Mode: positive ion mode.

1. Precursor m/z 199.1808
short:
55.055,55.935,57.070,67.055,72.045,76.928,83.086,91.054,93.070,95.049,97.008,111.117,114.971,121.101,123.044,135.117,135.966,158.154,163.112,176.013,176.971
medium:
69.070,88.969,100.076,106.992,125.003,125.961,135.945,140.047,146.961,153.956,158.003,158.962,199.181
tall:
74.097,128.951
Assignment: Ion formula probably C11H23N2O+. This spectrum alone may not be enough to confirm it. Some main peaks are unassigned, so the spectrum may be mixed. It comes off at 4.7 min.

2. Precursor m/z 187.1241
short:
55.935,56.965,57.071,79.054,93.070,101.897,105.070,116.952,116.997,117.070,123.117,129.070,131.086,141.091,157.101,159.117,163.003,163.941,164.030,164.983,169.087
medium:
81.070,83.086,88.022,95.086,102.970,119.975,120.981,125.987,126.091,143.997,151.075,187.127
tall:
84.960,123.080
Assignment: Low-mass fragments fit 159.117 C12H15+, 131.086 C10H11+, 129.070 C10H9+, 105.070 C8H9+, 95.086 C7H11+, 83.086 C6H11+, 81.070 C6H9+. It comes off at 4.7 min.

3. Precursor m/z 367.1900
short:
50.984 [CNaO+],57.034 [C3H5O+],82.062,85.065 [C5H9O+],236.920,307.136
medium:
59.050 [C3H7O+]
tall:
367.188 [precursor]
Assignment: Ion formula probably C21H28NaO4+. A better scan would help confirm this. It comes off at 4.9 min.
Structure candidates for C21H28O4 [M+Na]+, most likely first: 11-Nor-9-carboxy-.DELTA.9-THC, CCCCCc1cc(O)c2c(c1)OC(C)(C)C1CCC(C(=O)O)=CC21 (33%) | COc1ccc(C2=CC(OO)(C(C)(C)C)C(=O)C(C(C)(C)C)=C2)cc1 (3%) | other (64%)

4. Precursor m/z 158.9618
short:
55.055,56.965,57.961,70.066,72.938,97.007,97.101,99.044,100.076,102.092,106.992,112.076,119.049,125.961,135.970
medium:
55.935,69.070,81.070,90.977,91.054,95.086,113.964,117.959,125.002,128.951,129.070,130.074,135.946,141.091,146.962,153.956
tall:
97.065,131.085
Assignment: Probably not a sample metabolite as such: iron adduct ion, FeC3H5NO3+. It comes off at 4.8 min.

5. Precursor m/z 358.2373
short:
54.046,70.066,81.070 [C6H9+],105.034 [C7H5O+],106.086,145.065 [C10H9O+],147.081 [C10H11O+],165.091 [C10H13O2+],199.838,263.144 [C19H19O+],340.359
medium:
88.076,119.086 [C9H11+],131.085 [C10H11+],133.065 [C9H9O+],219.117,245.132 [C19H17+]
tall:
91.054 [C7H7+],117.070 [C9H9+],129.070 [C10H9+],161.097 [C11H13O+]
Assignment: C22H32NO3+; most likely C22H28O3 as [M+NH4]+. No structure assigned. It comes off at 4.9 min.

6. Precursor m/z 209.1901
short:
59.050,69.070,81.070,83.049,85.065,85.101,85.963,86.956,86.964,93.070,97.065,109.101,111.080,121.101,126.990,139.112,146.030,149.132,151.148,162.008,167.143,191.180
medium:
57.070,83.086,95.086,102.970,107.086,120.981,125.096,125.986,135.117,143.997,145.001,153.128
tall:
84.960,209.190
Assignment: The ion is C14H25O+. It comes off at 4.7 min.

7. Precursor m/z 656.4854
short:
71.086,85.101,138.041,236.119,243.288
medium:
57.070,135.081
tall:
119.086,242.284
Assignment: Tentative formulas, best first: C35H66N3O8+, score 0.11; C40H66NO6+, score 0.10. Low-mass fragments fit 135.081 C9H11O+, 119.086 C9H11+, 57.070 C4H9+. It comes off at 4.9 min.

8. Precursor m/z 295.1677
short:
105.070 [C8H9+],141.070 [C11H9+],143.086,147.080 [C10H11O+],157.102,167.086 [C13H11+],191.085,217.102 [C17H13+],231.116,235.112 [C17H15O+],245.133 [C19H17+],263.143 [C19H19O+]
medium:
105.034 [C7H5O+],117.070 [C9H9+],119.086 [C9H11+],129.070 [C10H9+],131.086 [C10H11+],133.065 [C9H9O+],145.065 [C10H9O+],219.117 [C17H15+]
tall:
91.054 [C7H7+]
Assignment: Ion formula probably C20H23O2+. It comes off at 4.9 min.
Structure candidates for C20H22O2 [M+H]+, most likely first: uab-30, CC(=CC=CC(C)=CC(=O)O)C=C1CCCc2ccccc21 (10%) | other (90%)

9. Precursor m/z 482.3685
short:
81.070 [C6H9+],101.096 [C6H13O+],117.091 [C6H13O2+],135.081,175.133
medium:
59.050 [C3H7O+],99.081 [C6H11O+],115.075 [C6H11O2+],119.086 [C9H11+],157.122 [C9H17O2+]
tall:
57.034 [C3H5O+],69.045
Assignment: Ion formula probably C24H52NO8+. It comes off at 4.8 min.
Structure candidates for C24H48O8 [M+NH4]+, most likely first: C=CCOCC(C)OCC(C)OCC(C)OCC(C)OCC(C)OCC(C)OCC(C)O (in silico) (15%) | other (85%)

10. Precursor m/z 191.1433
short:
55.055,57.070,58.066,59.050 [C3H7O+],69.070 [C5H9+],73.065 [C4H9O+],79.055,91.054 [C7H7+],95.086 [C7H11+],101.936,105.003,109.101 [C8H13+],110.009,117.070,119.049 [C8H7O+],123.117,129.020,131.086 [C10H11+],132.836,135.081,149.133 [C11H17+],151.950,191.144 [precursor]
medium:
83.086 [C6H11+],93.070 [C7H9+],100.024,105.070 [C8H9+],107.086 [C8H11+],107.960,119.086 [C9H11+],121.101 [C9H13+],133.065 [C9H9O+],136.120,146.030
tall:
128.019,135.117 [C10H15+]
Assignment: C13H19O+; most likely C13H18O as [M+H]+. No structure assigned. It comes off at 4.7 min.
Structure candidates for C13H18O [M+H]+, most likely first: Damascenone, CC=CC(=O)C1=C(C)C=CCC1(C)C (47%) | CC(C)=CCC1CC(C=O)=CC=C1C (8%) | C#CCOC1CC2CC(C1=C)C2(C)C (7%) | other (38%)

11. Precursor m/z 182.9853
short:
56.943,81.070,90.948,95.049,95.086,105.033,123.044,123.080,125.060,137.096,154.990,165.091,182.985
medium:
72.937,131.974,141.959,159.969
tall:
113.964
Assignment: Reads as inorganic or metal-containing ion. It comes off at 4.9 min.

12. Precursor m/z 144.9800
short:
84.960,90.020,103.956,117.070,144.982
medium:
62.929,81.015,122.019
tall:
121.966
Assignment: Reads as inorganic or metal-containing ion. A better scan would help confirm this. It comes off at 4.9 min.

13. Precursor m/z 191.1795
short:
55.055,57.070,58.066,59.050,69.070 [C5H9+],73.065,91.054,95.086,100.024,101.060,105.070 [C8H9+],109.101,110.009,116.966,119.085 [C9H11+],133.101 [C10H13+],139.982,140.030,145.101,146.030,149.953,150.014,151.036,167.964,168.025
medium:
83.086 [C6H11+],93.070 [C7H9+],105.963,107.085 [C8H11+],121.101 [C9H13+],128.019,133.065,149.133 [C11H17+],167.977,191.179 [precursor]
tall:
135.117 [C10H15+]
Assignment: Ion formula probably C14H23+. It comes off at 4.6 min.

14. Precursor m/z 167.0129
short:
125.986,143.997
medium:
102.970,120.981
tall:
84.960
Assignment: Probably not a sample metabolite as such: calcium adduct ion, CaC5H7N2O2+. It comes off at 4.9 min.

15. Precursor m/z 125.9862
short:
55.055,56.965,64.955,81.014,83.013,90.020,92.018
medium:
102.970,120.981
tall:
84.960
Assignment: Probably not a sample metabolite as such: calcium adduct ion, CaC3H4NO2+. It comes off at 4.8 min.

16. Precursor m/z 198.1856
short:
55.055 [C4H7+],57.070 [C4H9+],81.070 [C6H9+],91.055 [C7H7+],93.070 [C7H9+],95.086 [C7H11+],97.065 [C6H9O+],107.085 [C8H11+],109.101 [C8H13+],123.044,126.091 [C7H12NO+],127.076,128.107 [C7H14NO+],135.117 [C10H15+],137.096,139.111 [C9H15O+],140.047,151.039,151.979,156.102,156.174 [C10H22N+],176.014
medium:
69.070 [C5H9+],74.931,83.086 [C6H11+],100.076 [C5H10NO+],106.992,114.091 [C6H12NO+],115.957,125.003,133.968,158.003,179.107
tall:
72.045 [C3H6NO+],74.097 [C4H12N+],198.185 [precursor]
Assignment: C12H24NO+; most likely C12H23NO as [M+H]+. No structure assigned. It comes off at 4.8 min.

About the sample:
Sample origin: Homo sapiens
Instrument: Q Exactive
Run type: standard
Method: C18 positive ESI, Q Exactive
Material: standard mix of compounds
Data set: Amerindians UrbanizationGradient
Keywords: feces, urine, skin, urban
